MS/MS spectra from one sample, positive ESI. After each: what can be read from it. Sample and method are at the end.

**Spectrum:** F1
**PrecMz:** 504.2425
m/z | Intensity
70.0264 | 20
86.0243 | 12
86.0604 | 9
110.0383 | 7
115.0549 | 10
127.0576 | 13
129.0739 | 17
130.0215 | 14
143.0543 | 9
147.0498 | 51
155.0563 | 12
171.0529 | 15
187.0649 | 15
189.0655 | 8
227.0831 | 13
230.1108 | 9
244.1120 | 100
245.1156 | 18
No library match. No confident formula. Small ions: 86.0604 C4H8NO+. Eluted at 2.5 min.

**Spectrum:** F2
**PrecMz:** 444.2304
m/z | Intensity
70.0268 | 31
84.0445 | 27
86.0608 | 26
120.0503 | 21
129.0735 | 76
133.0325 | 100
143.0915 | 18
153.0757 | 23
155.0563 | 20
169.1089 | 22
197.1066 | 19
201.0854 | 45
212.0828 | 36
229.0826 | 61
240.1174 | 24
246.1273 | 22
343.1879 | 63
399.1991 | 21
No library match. No confident formula. Small ions: 153.0757 C5H13O5+, 84.0445 C4H6NO+. Eluted at 2.7 min.

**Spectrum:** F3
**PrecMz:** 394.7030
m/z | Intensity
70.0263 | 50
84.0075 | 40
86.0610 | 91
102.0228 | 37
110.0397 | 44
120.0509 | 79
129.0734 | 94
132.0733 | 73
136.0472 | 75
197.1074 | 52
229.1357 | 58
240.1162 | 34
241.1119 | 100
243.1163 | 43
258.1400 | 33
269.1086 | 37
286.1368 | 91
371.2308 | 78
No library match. No confident formula. Small ions: 84.0075 C3H2NO2+. Eluted at 2.7 min.

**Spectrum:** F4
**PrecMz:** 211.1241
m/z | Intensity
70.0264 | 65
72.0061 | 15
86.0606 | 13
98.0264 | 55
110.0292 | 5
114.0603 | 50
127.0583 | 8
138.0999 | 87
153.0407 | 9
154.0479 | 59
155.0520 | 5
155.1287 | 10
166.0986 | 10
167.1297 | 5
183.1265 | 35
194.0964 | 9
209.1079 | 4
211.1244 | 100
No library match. No confident formula. Neutral losses: NH3 to 194.0964. Eluted at 2.7 min.

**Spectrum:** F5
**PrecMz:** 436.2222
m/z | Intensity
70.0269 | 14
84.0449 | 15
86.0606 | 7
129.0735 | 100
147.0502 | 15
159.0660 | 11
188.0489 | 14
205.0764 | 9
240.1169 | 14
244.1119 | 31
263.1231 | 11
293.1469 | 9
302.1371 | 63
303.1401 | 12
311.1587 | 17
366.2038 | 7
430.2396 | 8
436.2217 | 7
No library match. No confident formula. Small ions: 86.0606 C4H8NO+, 84.0449 C4H6NO+. Eluted at 2.8 min.

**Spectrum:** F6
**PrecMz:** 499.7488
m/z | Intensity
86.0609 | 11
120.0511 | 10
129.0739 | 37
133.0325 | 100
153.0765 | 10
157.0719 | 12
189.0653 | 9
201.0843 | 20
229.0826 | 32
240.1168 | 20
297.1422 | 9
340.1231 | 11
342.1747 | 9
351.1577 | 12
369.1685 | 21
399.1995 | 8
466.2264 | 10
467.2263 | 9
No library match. No confident formula. Eluted at 2.8 min.

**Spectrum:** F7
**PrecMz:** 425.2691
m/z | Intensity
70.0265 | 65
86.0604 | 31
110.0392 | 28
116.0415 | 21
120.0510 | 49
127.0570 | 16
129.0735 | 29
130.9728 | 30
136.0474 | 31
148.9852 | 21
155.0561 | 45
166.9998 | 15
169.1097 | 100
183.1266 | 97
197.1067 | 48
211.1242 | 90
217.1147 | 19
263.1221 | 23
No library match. No confident formula. Small ions: 86.0604 C4H8NO+. Eluted at 2.9 min.

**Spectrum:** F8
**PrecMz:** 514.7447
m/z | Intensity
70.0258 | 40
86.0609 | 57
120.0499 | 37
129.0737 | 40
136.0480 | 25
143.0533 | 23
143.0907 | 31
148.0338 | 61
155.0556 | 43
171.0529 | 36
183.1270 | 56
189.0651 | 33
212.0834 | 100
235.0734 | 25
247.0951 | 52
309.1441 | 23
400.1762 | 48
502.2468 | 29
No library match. No confident formula. Eluted at 2.9 min.

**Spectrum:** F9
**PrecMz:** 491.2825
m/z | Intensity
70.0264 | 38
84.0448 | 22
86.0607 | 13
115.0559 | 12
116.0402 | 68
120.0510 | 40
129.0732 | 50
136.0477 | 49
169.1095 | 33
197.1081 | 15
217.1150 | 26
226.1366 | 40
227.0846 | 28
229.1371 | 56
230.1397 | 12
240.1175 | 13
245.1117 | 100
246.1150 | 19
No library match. No confident formula. Small ions: 84.0448 C4H6NO+. Eluted at 2.9 min.

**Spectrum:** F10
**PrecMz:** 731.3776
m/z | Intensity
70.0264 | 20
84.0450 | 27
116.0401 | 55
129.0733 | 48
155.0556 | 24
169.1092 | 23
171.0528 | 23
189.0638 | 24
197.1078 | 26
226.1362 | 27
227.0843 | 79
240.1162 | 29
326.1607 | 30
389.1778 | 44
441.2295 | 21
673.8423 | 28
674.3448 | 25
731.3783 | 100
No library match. Tentative formulas, best first: C33H60N2NaO12S+ (86% of fragment height). Eluted at 3.0 min.

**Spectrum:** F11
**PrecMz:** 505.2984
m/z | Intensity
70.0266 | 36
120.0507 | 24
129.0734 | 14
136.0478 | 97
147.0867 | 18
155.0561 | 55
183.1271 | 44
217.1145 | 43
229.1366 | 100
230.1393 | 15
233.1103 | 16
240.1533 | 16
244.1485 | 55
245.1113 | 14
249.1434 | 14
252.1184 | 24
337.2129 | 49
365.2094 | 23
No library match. No confident formula. Eluted at 3.0 min.

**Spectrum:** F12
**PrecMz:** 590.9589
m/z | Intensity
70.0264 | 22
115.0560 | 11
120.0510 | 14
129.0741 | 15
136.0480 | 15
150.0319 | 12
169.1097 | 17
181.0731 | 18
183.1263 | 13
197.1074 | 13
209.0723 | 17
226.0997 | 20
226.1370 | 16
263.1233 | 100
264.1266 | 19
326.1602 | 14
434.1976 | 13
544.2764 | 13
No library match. No confident formula. Eluted at 3.2 min.

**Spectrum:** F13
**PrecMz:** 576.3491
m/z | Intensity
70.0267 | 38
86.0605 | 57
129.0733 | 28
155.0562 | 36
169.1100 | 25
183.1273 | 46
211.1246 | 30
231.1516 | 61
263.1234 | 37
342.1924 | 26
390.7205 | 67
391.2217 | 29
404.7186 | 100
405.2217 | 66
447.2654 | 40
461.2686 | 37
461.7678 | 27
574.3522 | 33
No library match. No confident formula. Small ions: 86.0605 C4H8NO+. Eluted at 3.4 min.

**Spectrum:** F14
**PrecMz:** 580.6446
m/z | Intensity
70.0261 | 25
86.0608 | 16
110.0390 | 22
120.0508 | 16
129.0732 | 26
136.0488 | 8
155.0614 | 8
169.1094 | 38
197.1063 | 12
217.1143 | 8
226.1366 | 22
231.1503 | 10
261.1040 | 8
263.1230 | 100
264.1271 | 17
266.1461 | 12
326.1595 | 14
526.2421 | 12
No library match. No confident formula. Eluted at 3.8 min.

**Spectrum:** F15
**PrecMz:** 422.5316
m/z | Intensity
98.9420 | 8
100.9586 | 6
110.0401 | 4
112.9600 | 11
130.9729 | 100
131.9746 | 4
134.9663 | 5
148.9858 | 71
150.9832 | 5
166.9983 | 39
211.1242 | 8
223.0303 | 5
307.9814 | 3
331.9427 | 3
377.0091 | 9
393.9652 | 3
Reads as inorganic or metal-containing ion. Eluted at 4.0 min.

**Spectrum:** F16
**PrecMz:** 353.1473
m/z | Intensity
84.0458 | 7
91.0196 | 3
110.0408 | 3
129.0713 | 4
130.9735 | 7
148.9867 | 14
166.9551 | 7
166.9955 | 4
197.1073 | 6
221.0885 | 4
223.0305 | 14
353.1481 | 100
Best ion formula, uncertain: C18H22N2NaO4+. This scan alone may not settle the call. Eluted at 4.2 min.

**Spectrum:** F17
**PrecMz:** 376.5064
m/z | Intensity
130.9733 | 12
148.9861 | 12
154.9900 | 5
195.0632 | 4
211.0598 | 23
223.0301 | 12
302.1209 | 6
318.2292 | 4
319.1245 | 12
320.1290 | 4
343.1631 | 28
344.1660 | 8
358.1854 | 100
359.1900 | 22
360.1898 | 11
Reads as inorganic or metal-containing ion. This scan alone may not settle the call. Eluted at 4.6 min.

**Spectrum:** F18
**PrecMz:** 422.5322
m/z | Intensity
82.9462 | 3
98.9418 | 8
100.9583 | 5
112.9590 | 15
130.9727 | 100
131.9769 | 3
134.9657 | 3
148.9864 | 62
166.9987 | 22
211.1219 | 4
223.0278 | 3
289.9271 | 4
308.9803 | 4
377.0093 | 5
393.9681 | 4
Reads as inorganic or metal-containing ion. Eluted at 4.6 min.

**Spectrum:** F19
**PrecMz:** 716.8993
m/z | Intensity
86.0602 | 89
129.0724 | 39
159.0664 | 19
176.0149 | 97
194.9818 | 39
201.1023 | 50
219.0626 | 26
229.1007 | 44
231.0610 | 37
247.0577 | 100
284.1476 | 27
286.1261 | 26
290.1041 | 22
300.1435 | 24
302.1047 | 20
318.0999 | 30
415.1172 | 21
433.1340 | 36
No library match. No confident formula. Small ions: 159.0664 C8H7N4+, 86.0602 C4H8NO+. Eluted at 4.8 min.

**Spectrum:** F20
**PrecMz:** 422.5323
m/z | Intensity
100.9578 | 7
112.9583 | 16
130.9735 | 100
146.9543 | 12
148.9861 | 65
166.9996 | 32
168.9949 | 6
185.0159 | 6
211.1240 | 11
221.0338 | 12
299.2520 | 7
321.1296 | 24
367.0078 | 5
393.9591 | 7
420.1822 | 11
Reads as inorganic or metal-containing ion. This scan alone may not settle the call. Eluted at 5.2 min.

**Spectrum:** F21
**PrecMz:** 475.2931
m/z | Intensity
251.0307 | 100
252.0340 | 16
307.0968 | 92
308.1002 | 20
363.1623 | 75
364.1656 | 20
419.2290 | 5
Best ion formula, uncertain: C26H35N8O+. This ion alone may not settle the call. Some main peaks are unassigned, so the spectrum may be mixed. Eluted at 5.7 min.

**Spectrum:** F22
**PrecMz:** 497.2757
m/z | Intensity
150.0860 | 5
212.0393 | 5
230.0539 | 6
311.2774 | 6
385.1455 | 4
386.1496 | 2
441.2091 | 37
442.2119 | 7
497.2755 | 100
Best ion formula, uncertain: C26H34N8NaO+. This scan alone may not settle the call. Eluted at 5.7 min.

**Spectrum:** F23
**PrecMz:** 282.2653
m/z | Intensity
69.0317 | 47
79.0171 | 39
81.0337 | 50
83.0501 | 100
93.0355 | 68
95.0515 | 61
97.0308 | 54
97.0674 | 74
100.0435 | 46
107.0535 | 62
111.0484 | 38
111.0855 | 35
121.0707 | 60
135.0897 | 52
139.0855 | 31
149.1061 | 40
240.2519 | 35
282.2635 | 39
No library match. No confident formula. Small ions: 81.0337 C5H5O+. Eluted at 6.0 min.

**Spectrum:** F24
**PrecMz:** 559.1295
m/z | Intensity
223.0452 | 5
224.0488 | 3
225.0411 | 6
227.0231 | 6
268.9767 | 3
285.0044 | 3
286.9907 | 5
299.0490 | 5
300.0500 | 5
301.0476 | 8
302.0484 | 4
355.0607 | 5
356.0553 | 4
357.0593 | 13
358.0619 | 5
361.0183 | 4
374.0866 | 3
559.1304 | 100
Best ion formula, uncertain: C26H25ClN6NaO3S+. This scan alone may not settle the call. Eluted at 6.2 min.
Possible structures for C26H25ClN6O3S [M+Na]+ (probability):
N#CCCN(C1CCCC1)S(=O)(=O)c1ccc(Nc2ncc3c(n2)-c2ccc(Cl)cc2NC(=O)C3)cc1, p=8%
[C-]#[N+]CCN(C1CCCC1)S(=O)(=O)c1ccc(Nc2ncc3c(n2)-c2ccc(Cl)cc2NC(=O)C3)cc1, p=3%
other, p=89%

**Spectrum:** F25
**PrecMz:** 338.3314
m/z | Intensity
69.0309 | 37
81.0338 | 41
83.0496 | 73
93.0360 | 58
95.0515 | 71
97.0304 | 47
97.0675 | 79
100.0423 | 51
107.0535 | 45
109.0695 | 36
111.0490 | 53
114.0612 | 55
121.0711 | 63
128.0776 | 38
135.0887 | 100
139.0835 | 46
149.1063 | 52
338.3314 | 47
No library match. No confident formula. Small ions: 83.0496 C5H7O+, 81.0338 C5H5O+. Eluted at 6.8 min.

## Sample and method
Organism or sample type: Roseomonas sp.
Instrument: impact HD
Study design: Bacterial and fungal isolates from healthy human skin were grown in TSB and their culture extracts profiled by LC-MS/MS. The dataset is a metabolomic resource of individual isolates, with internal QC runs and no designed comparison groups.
Sample: medium: TSB; extract: SPE HLB, 100% MeOH elution; setting: human skin isolate; material: culture extract of skin isolate
Project: Human Skin Microbiome Isolates
Keywords: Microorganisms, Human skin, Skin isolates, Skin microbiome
